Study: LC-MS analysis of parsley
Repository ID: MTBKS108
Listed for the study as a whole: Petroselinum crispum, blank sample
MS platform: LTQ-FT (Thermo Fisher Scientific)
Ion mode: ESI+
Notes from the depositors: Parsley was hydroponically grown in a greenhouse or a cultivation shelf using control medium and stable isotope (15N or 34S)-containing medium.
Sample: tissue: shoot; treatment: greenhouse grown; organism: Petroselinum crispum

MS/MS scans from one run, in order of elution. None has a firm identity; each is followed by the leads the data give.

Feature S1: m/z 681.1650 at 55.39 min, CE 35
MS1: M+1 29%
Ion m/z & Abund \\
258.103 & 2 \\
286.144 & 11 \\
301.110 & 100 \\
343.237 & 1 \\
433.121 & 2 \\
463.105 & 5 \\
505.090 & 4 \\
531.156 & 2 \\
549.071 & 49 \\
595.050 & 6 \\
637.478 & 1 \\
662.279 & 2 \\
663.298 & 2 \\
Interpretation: Tentative formulas, best first: C24H34N4O17P+ 0.22.

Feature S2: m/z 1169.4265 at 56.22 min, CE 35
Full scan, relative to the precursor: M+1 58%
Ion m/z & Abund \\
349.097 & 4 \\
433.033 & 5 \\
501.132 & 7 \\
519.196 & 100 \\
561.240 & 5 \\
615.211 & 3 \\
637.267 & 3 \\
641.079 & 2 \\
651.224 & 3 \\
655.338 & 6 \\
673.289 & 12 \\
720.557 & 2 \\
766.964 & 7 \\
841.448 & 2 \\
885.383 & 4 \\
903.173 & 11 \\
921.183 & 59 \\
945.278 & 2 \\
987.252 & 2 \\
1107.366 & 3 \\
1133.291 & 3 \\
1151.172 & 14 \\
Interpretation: Best ion formula, uncertain: C54H73O28+. Estimated probability 0.54.
Peaks: 519.196 C37H27O3+; 655.338 C26H55O18+; 673.289 C28H49O18+

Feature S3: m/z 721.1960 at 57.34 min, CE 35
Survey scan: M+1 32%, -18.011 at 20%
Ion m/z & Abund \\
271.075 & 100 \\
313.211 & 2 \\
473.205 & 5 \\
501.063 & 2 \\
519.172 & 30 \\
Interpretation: Tentative formulas, best first: C27H38N4O17P+ 0.23.

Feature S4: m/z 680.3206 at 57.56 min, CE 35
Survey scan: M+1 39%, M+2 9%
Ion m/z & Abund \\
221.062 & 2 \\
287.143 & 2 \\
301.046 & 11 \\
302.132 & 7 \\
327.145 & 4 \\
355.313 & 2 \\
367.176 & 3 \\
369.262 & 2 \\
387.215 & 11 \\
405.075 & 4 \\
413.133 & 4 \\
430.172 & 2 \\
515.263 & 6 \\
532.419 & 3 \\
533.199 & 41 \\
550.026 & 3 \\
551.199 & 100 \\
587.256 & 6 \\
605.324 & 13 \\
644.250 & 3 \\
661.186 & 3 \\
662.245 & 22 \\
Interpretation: Tentative formulas, best first: C33H50N3O10S+ 0.10.

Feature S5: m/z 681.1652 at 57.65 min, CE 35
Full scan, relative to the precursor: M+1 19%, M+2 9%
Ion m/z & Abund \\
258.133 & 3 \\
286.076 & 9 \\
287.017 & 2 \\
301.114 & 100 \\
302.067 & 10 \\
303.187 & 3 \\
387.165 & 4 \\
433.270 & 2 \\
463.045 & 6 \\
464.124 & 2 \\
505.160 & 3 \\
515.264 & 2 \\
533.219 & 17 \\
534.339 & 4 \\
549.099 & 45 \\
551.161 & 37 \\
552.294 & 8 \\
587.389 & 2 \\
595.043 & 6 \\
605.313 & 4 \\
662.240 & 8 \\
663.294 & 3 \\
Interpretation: Tentative formulas, best first: C22H39N2O18P2+ 0.09.

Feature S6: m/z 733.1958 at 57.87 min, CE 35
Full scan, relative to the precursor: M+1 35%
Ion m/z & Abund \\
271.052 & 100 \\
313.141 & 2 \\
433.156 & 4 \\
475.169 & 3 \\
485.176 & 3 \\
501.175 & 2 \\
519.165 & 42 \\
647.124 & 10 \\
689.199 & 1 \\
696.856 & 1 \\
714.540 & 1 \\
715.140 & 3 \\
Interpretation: Tentative formulas, best first: C28H38N4O17P+ 0.18.

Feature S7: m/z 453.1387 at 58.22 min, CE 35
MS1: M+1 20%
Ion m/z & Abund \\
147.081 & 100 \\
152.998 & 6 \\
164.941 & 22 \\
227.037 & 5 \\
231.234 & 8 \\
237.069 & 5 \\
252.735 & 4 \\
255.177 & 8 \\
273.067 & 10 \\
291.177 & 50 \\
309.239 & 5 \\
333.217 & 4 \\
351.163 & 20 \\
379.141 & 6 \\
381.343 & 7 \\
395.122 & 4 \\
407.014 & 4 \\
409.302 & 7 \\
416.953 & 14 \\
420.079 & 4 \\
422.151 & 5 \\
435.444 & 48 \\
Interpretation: Best ion formula, uncertain: C21H25O11+. Some main peaks are unassigned, so the spectrum may be mixed.

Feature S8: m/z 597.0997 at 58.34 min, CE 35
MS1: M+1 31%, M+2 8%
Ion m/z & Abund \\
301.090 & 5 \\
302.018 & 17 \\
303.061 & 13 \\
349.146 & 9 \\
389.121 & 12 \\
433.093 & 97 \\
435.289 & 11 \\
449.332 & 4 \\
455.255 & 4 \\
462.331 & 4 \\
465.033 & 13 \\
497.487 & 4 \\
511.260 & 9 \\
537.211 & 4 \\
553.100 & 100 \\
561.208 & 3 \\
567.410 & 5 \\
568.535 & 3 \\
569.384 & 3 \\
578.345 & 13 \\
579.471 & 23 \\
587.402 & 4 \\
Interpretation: Tentative formulas, best first: C28H25N2O9S2+ 0.31.

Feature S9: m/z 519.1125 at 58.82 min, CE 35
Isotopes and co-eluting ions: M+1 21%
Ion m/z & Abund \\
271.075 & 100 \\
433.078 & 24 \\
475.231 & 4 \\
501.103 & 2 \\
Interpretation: Best ion formula, uncertain: C24H23O13+. This scan alone may not settle the call. Estimated probability 0.87.
Ranked candidates: Pelargonidin 3-O-(6-O-malonyl-glucoside), O=C(O)CC(=O)OCC1OC(Oc2cc3c(O)cc(O)cc3[o+]c2-c2ccc(O)cc2)C(O)C(O)C1O as [M]+ (8%); Malonylgenistin, O=C(O)CC(=O)OCC1OC(Oc2cc(O)c3c(=O)c(-c4ccc(O)cc4)coc3c2)C(O)C(O)C1O as [M+H]+ (4%); O=C(O)CC(=O)OCC1OC(Oc2cc(O)c3c(=O)cc(-c4ccc(O)cc4)oc3c2)C(O)C(O)C1O as [M+H]+ (3%); O=C(O)CC(=O)OCC1OC(Oc2cc(O)c3c(=O)c(-c4ccccc4O)coc3c2)C(O)C(O)C1O as [M+H]+ (3%); something else (82%)
Peaks: 271.075 C19H11O2+; 433.078 C20H17O11+ loss of C4H6O2

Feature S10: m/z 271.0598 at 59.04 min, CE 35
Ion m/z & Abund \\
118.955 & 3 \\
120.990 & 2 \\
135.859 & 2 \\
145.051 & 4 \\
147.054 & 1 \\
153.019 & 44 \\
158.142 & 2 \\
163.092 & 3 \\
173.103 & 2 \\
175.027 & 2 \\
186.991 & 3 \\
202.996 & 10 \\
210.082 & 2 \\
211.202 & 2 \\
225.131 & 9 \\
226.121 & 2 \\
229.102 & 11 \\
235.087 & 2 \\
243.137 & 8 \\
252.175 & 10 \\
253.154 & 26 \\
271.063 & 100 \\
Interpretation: Mass differences fit C5H8 to 202.996.

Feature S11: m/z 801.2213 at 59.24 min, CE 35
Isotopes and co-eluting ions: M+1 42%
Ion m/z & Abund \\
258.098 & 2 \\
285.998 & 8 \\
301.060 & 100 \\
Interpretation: Best ion formula, uncertain: C38H41O19+. This scan alone may not settle the call. Some main peaks are unassigned, so the spectrum may be mixed.

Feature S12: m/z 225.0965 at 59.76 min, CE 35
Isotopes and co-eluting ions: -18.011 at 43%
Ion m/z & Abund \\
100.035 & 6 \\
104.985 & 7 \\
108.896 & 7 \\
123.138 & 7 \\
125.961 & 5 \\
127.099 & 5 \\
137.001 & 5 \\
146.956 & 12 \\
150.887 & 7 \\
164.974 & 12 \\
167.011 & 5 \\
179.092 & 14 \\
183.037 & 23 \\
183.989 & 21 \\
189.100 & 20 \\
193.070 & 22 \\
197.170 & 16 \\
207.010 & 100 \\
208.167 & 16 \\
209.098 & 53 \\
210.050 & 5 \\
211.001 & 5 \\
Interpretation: Mass differences fit CH4O to 193.070, CH2O2 to 179.092.

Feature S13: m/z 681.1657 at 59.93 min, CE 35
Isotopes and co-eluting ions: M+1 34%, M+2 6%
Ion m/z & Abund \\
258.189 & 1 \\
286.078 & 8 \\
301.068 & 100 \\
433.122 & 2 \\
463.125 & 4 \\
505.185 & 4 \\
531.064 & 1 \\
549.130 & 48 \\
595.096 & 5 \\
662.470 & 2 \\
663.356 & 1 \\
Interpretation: Ion C30H33O18+, likely [M+H]+ of C30H32O18; structure open.

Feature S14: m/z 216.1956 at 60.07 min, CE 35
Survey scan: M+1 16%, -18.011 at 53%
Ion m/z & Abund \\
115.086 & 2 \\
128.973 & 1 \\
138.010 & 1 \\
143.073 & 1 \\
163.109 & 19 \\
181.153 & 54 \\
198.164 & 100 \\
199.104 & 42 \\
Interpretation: Best ion formula, uncertain: C12H26NO2+. Some main peaks are unassigned, so the spectrum may be mixed.

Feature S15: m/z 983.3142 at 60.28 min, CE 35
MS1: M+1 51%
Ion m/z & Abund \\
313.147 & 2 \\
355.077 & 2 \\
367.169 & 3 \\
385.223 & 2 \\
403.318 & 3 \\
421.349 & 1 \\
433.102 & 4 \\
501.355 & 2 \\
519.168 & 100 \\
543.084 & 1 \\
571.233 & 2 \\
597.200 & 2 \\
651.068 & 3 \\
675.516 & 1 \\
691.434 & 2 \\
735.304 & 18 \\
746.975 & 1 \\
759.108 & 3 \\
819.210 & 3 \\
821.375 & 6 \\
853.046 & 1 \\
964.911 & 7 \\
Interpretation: Best ion formula, uncertain: C46H56NaO22+. Estimated probability 0.64.
Peaks: 519.168 C20H32NaO14+

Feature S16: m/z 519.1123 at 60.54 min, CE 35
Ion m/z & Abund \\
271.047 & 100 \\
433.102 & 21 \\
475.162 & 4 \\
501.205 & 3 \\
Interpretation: Best ion formula, uncertain: C24H23O13+. This scan alone may not settle the call. The spectrum may be mixed.

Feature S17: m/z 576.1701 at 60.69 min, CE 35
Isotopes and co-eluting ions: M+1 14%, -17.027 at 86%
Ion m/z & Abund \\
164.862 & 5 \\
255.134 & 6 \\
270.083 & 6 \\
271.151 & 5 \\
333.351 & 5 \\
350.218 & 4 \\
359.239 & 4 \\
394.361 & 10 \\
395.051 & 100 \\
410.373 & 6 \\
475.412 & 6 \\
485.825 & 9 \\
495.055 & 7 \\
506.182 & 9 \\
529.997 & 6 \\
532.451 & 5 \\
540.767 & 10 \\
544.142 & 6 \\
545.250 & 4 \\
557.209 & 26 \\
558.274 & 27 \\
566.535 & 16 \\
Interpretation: Tentative formulas, best first: C19H34N3O15S+ 0.35.

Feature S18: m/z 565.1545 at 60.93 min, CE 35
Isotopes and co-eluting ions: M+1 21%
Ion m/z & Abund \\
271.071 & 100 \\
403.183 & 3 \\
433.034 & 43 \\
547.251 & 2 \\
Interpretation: Best ion formula, uncertain: C26H29O14+. This scan alone may not settle the call. Some main peaks are unassigned, so the spectrum may be mixed.

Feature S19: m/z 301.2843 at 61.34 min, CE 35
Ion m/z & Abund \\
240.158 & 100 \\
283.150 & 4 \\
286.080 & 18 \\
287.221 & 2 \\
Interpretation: Best ion formula, uncertain: C17H37N2O2+. This scan alone may not settle the call. Some main peaks are unassigned, so the spectrum may be mixed.

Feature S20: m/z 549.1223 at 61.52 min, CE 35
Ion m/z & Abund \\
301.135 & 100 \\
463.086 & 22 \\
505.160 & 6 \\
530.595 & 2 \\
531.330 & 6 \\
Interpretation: Tentative formulas, best first: C18H30O17P+ 0.09.

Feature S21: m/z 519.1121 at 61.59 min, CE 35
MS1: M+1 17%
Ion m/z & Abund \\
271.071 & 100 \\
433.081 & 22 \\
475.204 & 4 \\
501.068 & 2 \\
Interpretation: Best ion formula, uncertain: C24H23O13+. This scan alone may not settle the call. Some main peaks are unassigned, so the spectrum may be mixed.

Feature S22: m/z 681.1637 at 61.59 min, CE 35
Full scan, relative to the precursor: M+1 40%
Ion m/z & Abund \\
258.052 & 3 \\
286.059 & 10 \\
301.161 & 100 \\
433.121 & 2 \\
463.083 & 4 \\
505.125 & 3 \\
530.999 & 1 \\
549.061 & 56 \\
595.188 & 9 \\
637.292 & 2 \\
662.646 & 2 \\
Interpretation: Best ion formula, uncertain: C30H33O18+. This scan alone may not settle the call.
